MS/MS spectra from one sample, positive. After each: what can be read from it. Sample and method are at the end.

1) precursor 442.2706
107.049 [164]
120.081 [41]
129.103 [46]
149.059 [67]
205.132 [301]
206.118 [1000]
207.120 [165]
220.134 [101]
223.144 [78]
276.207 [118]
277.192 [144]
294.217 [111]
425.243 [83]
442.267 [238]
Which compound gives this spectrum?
Fragments: 206.118 C12H16NO2+, 205.132 C12H17N2O+, 107.049 C7H7O+. C25H36N3O4+; most likely C25H35N3O4 as [M+H]+. No structure assigned. Likely class: Phenols. tR 3.7 min.
Possible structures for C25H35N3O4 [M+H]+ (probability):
NCCCCN(CCCNC(=O)CCc1ccc(O)cc1)C(=O)CCc1ccc(O)cc1 (in silico) (0.11)
O=C(CCc1ccc(O)cc1)NCCCCNCCCNC(=O)CCc1ccc(O)cc1 (in silico) (0.05)
other (0.84)

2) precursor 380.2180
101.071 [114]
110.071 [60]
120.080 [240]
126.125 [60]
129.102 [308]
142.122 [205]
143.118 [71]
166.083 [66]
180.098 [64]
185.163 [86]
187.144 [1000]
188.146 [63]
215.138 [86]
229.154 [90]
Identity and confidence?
[M+H]+ of C19H29N3O5; a weak lead is Thr-Ile-Phe, CCC(C)C(NC(=O)C(N)C(C)O)C(=O)NC(Cc1ccccc1)C(=O)O or something close to it. Likely class: Polypeptides. tR 3.7 min.
Possible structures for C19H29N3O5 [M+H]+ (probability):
Thr-Ile-Phe, CCC(C)C(NC(=O)C(N)C(C)O)C(=O)NC(Cc1ccccc1)C(=O)O (0.07)
Ile-Thr-Phe, CCC(C)C(N)C(=O)NC(C(=O)NC(Cc1ccccc1)C(=O)O)C(C)O (0.05)
Leu-Thr-Phe, CC(C)CC(N)C(=O)NC(C(=O)NC(Cc1ccccc1)C(=O)O)C(C)O (0.04)
Thr-Leu-Phe, CC(C)CC(NC(=O)C(N)C(C)O)C(=O)NC(Cc1ccccc1)C(=O)O (0.04)
other (0.80)

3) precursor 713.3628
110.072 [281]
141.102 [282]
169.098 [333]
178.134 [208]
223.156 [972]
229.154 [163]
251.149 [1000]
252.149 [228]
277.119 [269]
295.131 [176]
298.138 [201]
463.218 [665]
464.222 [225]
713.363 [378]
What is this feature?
C34H49N8O9+; most likely C34H48N8O9 as [M+H]+. No structure assigned. Likely class: Polypeptides. This scan alone may not settle the call. tR 3.7 min.
Possible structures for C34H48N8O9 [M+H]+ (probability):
CCC(C)C(NC(=O)C(N)Cc1cnc[nH]1)C(=O)N1CCCC1C(=O)NC(C)C(=O)NC(CCC(=O)O)C(=O)NC(Cc1ccccc1)C(=O)O (in silico) (0.09)
CC(C)CC(NC(=O)C(N)Cc1cnc[nH]1)C(=O)N1CCCC1C(=O)NC(C)C(=O)NC(CCC(=O)O)C(=O)NC(Cc1ccccc1)C(=O)O (in silico) (0.03)
other (0.88)

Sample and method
The study covers: Homo sapiens, Rattus norvegicus
Acquired on: maXis
Preparation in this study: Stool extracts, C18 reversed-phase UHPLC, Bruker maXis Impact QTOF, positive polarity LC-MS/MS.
This injection: material: stool; method: C18 RP-UHPLC, positive mode, Bruker maXis Impact
Study: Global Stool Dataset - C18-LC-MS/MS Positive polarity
